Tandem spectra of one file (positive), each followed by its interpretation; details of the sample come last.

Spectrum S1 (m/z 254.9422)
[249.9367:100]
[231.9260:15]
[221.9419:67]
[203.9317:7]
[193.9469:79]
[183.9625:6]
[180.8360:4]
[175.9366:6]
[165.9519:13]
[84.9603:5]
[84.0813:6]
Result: Reads as inorganic or metal-containing ion. (p = 0.80). tR 102 s.

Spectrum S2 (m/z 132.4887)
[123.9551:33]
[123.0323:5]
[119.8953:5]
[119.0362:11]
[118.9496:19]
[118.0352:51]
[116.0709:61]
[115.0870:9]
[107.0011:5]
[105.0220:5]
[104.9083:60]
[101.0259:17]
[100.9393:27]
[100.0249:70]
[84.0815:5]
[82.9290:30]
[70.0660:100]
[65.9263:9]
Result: No confident formula. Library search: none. tR 103 s.

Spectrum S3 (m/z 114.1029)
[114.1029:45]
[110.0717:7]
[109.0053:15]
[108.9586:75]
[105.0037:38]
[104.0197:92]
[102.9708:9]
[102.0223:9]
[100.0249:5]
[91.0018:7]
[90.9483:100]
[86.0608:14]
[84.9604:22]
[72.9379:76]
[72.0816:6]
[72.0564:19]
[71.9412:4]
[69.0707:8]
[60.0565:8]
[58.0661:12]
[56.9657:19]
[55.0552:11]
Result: Best ion formula, uncertain: C5H12N3+. This spectrum alone may not be enough to confirm it. Some main peaks are unassigned, so the spectrum may be mixed. tR 103 s.

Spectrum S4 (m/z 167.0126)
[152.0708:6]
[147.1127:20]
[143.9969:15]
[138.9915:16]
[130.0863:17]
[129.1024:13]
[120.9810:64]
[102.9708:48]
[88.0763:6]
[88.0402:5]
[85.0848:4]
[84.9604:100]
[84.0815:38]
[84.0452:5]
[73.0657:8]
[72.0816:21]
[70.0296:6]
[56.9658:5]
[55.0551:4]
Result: No confident formula. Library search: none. tR 106 s.

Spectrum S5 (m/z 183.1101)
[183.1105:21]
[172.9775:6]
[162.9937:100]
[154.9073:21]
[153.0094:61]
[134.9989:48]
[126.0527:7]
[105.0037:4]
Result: The ion is C7H16N2NaO2+. This scan alone may not settle the call. Some main peaks are unassigned, so the spectrum may be mixed. tR 107 s.

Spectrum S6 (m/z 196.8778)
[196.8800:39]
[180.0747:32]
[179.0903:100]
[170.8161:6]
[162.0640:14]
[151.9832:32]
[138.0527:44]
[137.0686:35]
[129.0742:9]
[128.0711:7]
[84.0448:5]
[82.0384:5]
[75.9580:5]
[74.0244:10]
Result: No confident formula. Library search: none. tR 111 s.

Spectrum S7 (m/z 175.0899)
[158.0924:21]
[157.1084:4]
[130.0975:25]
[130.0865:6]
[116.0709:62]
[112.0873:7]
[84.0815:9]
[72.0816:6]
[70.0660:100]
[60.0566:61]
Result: Fragments with one fitting formula: 112.0873 C5H10N3+, 84.0815 C5H10N+. No confident formula. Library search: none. tR 114 s.

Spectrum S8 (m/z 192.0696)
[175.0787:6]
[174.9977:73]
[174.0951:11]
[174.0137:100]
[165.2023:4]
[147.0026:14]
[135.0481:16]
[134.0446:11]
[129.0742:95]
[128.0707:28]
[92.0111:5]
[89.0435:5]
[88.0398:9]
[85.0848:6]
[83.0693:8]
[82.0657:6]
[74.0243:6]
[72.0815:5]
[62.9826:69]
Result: Best ion formula, uncertain: C6H11N2O5+. What was isolated is the M+1 isotope of that ion. tR 116 s.

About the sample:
Acquired on: Q Exactive
Method: iterative inclusion list acquisition
Material: sewage sludge
Project: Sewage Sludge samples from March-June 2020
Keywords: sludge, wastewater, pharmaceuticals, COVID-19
